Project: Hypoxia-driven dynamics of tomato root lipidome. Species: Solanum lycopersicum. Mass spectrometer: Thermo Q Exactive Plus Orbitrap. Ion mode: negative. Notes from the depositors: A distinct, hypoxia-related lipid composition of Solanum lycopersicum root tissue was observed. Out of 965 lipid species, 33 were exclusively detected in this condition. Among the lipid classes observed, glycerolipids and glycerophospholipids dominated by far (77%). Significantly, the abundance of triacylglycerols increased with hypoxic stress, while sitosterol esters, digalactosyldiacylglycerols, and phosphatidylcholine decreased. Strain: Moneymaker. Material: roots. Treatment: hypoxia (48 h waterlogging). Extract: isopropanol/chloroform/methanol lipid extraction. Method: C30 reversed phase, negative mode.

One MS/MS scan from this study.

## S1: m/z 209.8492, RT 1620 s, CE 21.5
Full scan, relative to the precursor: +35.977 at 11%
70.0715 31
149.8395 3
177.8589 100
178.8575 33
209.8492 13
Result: Likely inorganic or metal-containing ion. A better scan would help confirm this. Estimated probability 0.78.
